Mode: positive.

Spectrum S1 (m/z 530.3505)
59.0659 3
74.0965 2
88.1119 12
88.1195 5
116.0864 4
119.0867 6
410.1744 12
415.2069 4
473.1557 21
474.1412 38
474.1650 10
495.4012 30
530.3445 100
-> Low-mass fragments fit 88.1119 C5H14N+, 74.0965 C4H12N+. It comes off at 56 s.

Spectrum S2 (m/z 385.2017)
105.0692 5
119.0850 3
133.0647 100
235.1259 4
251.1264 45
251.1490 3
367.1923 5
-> C23H29O5+; most likely C23H28O5 as [M+H]+. No structure assigned. Estimated probability 0.86. It comes off at 58 s.
Peak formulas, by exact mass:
367.1923 = C23H27O4+ (loss of H2O)
251.1264 = C14H19O4+
133.0647 = C9H9O+
105.0692 = C8H9+

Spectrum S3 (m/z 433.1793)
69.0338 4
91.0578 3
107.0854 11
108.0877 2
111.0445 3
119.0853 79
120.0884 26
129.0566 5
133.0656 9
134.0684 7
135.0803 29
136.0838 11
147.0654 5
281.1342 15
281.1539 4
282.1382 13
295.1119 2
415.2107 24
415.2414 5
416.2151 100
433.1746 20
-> Low-mass fragments fit 119.0853 C9H11+, 107.0854 C8H11+. It comes off at 59 s.

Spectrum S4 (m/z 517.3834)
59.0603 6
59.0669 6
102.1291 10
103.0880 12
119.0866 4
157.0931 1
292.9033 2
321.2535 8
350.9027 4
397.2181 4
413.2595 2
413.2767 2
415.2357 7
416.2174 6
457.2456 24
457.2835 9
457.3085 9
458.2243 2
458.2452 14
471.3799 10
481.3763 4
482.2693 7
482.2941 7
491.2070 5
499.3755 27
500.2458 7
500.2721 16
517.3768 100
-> Precursor loses H2O to 499.3755, CH2O2 to 471.3799. Low-mass fragments fit 119.0866 C9H11+, 59.0603 C2H7N2+. It comes off at 65 s.

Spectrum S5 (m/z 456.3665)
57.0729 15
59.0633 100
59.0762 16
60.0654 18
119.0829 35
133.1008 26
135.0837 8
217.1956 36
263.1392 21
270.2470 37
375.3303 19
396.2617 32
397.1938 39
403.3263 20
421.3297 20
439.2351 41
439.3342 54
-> Precursor loses H2O + NH3 to 421.3297. Low-mass fragments fit 133.1008 C10H13+. It comes off at 66 s.

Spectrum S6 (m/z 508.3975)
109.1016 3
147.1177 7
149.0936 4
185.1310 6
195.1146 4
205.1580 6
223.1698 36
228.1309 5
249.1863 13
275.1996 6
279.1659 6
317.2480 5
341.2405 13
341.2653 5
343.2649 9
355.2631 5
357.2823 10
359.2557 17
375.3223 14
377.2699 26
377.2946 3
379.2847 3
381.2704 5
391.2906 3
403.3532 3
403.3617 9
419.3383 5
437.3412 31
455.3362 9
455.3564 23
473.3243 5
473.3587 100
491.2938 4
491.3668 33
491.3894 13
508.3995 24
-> Composition C30H54NO5+; not identified further. A better scan would help confirm this. It comes off at 69 s.

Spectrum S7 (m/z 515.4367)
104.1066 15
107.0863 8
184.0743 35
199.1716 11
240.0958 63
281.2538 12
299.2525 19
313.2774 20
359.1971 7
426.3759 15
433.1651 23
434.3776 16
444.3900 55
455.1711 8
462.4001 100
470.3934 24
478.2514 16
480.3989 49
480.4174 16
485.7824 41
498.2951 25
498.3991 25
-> Precursor loses H2O + NH3 to 480.3989. Low-mass fragments fit 107.0863 C8H11+, 104.1066 C5H14NO+. It comes off at 89 s.

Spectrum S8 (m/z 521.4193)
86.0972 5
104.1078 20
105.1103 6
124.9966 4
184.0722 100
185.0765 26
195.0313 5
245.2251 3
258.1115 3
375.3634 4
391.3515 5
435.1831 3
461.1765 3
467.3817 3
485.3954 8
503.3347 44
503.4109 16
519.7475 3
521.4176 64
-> Precursor loses H2O to 503.4109. Low-mass fragments fit 104.1078 C5H14NO+. It comes off at 90 s.

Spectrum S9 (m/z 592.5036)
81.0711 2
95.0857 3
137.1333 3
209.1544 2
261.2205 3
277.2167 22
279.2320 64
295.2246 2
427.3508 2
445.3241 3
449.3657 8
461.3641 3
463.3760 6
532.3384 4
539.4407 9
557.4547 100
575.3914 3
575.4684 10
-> Ranked ion formulas (unconfirmed): C33H71NO5P+ (score 0.09, explains 79%). It comes off at 105 s.

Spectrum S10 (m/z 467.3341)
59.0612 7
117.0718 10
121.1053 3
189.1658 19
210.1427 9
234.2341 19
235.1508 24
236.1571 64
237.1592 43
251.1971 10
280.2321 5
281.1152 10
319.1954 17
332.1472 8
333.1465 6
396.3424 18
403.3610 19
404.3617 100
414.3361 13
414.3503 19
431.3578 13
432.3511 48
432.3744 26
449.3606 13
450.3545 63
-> Precursor loses HCl to 431.3578. Low-mass fragments fit 59.0612 C2H7N2+. It comes off at 115 s.

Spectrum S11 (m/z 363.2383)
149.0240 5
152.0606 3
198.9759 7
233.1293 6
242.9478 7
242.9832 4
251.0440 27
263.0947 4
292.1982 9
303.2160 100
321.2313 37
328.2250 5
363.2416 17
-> Ranked ion formulas (unconfirmed): C19H31N4O3+ (score 0.13, explains 53%). It comes off at 117 s.

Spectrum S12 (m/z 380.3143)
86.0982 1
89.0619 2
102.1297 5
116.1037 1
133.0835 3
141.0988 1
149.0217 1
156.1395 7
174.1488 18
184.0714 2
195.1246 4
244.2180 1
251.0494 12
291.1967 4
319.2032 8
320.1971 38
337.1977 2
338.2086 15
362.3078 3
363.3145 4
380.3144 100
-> Best ion formula, uncertain: C23H42NO3+. This spectrum alone may not be enough to confirm it. It comes off at 122 s.

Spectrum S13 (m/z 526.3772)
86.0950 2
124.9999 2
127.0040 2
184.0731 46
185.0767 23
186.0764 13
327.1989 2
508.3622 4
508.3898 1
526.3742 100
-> Best ion formula, uncertain: C26H55NO7P+. What was isolated is the M+2 isotope of that ion. Estimated probability 0.74. It comes off at 132 s.

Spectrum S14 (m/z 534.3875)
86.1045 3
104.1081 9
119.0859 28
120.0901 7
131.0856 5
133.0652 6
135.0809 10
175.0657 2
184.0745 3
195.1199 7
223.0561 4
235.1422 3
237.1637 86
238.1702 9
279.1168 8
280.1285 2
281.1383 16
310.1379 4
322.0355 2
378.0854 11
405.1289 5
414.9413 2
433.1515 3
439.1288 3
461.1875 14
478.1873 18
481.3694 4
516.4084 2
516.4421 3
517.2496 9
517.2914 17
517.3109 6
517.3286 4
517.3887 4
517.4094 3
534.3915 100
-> Best ion formula, uncertain: C28H57NO6P+. A better scan would help confirm this. Estimated probability 0.72. It comes off at 141 s.
Peak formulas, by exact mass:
534.3915 = precursor
237.1637 = C18H21+
135.0809 = C9H11O+
133.0652 = C9H9O+
131.0856 = C10H11+
119.0859 = C9H11+
104.1081 = C5H14NO+

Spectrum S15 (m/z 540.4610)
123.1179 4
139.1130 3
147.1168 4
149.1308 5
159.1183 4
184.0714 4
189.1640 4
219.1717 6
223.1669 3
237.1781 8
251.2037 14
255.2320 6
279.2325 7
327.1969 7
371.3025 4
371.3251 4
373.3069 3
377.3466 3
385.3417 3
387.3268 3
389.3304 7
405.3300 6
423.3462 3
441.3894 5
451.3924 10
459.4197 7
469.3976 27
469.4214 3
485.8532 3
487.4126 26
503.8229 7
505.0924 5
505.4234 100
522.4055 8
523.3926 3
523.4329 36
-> Best ion formula, uncertain: C32H62NO5+. Estimated probability 0.73. It comes off at 174 s.
Peak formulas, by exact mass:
523.4329 = C32H59O5+ (loss of NH3)
505.4234 = C32H57O4+ (loss of H2O + NH3)
487.4126 = C32H55O3+ (loss of 2 H2O + NH3)
459.4197 = C31H55O2+ (loss of CH7NO3)
451.3924 = C32H51O+ (loss of H11NO4)
279.2325 = C18H31O2+
255.2320 = C16H31O2+
147.1168 = C11H15+

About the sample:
Sample origin: Homo sapiens
Material: plasma
Time: visit 4
Clinical group: metabolic syndrome
Data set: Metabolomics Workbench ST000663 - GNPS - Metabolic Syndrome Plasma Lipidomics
